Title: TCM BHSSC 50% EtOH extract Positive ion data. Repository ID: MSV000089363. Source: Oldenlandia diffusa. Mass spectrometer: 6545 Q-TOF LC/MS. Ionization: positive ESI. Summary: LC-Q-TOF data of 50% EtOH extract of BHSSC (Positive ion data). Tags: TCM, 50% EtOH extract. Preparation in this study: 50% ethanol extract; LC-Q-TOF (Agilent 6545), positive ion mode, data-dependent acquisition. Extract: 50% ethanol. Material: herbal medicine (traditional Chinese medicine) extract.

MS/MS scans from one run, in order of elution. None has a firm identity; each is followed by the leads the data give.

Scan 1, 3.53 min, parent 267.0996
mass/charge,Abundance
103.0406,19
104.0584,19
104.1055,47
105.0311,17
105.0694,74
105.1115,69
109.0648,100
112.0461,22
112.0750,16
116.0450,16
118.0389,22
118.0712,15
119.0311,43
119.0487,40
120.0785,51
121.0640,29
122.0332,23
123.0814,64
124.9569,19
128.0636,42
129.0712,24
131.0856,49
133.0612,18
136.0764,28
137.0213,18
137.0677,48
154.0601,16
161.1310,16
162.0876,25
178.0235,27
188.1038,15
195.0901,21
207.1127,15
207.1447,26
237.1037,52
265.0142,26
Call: Tentative composition C15H16NaO3+. This scan alone may not settle the call.

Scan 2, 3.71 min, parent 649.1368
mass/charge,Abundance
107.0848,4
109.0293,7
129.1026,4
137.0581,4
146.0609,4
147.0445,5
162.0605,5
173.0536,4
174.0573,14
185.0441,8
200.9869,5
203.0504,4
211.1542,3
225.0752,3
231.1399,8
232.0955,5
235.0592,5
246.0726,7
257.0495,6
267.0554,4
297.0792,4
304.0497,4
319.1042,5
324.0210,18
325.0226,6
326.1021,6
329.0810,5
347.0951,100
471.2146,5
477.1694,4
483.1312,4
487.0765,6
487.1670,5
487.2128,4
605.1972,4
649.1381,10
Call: Tentatively Quercetin 3-gentiobioside, O=c1c(OC2OC(COC3OC(CO)C(O)C(O)C3O)C(O)C(O)C2O)c(-c2ccc(O)c(O)c2)oc2cc(O)cc(O)c12 or a related isomer (C27H30O17, [M+Na]+).
Assigned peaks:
- 649.1381 C27H30NaO17+ precursor
- 329.0810 C21H13O4+
- 257.0495 C7H13O10+
- 235.0592 C12H11O5+
- 200.9869 C3H5O10+
- 185.0441 C8H9O5+
- 147.0445 C9H7O2+

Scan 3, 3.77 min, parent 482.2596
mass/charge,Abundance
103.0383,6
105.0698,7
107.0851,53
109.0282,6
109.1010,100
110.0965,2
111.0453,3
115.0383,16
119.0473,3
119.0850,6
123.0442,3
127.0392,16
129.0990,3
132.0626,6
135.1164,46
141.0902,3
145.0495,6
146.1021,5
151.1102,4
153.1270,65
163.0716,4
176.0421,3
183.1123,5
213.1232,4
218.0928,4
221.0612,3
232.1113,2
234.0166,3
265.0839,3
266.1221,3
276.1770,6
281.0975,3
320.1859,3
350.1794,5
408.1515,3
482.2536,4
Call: By mass alone: 153.1270 C10H17O+, 135.1164 C10H15+, 127.0392 C6H7O3+, 119.0850 C9H11+, 115.0383 C5H7O3+, 109.1010 C8H13+, 109.0282 C6H5O2+, 107.0851 C8H11+, 105.0698 C8H9+, 103.0383 C4H7O3+. No formula scored well. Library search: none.

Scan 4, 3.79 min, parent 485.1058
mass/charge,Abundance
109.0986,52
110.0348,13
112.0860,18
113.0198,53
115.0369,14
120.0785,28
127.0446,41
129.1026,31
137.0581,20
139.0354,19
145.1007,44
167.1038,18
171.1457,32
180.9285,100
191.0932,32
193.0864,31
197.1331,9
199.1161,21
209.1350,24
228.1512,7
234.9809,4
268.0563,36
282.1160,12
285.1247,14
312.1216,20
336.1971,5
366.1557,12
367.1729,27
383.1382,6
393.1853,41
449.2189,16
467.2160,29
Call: By mass alone: 145.1007 C11H13+, 129.1026 C6H13N2O+, 112.0860 C5H10N3+. No formula scored well. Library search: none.

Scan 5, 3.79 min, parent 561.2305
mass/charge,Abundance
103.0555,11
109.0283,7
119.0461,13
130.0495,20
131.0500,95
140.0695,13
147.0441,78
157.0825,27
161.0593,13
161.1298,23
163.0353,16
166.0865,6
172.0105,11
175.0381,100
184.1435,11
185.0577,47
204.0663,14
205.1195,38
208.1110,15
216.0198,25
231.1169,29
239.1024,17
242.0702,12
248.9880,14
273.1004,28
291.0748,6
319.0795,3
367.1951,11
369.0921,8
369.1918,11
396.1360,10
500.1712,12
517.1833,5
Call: Tentative composition C27H38NaO11+.
Assigned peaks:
- 369.0921 C18H18NaO7+
- 367.1951 C16H31O9+
- 248.9880 C7H5O10+
- 239.1024 C14H16NaO2+
- 231.1169 C18H15+
- 205.1195 C11H18NaO2+
- 185.0577 C10H10NaO2+
- 175.0381 C10H7O3+
- 163.0353 C7H8NaO3+
- 161.0593 C10H9O2+
- 157.0825 C6H14NaO3+
- 147.0441 C9H7O2+
- 119.0461 C6H8NaO+
- 109.0283 C6H5O2+

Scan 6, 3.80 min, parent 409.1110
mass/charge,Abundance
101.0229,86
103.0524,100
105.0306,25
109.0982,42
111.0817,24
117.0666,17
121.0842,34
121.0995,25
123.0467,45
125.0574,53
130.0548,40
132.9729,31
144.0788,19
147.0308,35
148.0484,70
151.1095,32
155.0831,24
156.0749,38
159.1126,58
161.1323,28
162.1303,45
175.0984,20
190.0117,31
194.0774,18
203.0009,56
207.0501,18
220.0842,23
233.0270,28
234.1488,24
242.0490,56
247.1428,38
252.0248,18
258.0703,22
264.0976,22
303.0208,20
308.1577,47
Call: By mass alone: 161.1323 C12H17+, 101.0229 C4H5O3+. No formula scored well. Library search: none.

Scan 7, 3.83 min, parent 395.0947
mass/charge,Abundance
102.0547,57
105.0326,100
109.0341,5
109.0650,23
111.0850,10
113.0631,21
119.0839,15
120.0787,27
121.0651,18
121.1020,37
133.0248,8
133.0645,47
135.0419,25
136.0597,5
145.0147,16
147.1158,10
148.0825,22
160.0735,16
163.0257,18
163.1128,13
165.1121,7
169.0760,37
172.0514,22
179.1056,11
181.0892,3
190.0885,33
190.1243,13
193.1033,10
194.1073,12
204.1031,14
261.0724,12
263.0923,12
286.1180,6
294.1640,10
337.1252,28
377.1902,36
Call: By mass alone: 147.1158 C11H15+, 121.0651 C8H9O+, 109.0650 C7H9O+, 102.0547 C4H8NO2+. No formula scored well. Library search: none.

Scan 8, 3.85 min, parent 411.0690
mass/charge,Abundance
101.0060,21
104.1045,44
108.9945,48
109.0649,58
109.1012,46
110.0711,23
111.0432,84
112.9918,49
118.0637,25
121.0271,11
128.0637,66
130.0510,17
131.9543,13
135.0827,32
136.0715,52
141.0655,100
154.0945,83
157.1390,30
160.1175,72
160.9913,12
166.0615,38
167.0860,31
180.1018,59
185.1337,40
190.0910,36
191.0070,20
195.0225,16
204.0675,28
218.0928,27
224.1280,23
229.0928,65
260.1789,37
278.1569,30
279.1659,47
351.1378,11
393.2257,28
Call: By mass alone: 141.0655 C6H9N2O2+, 109.1012 C8H13+, 109.0649 C7H9O+. No formula scored well. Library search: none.
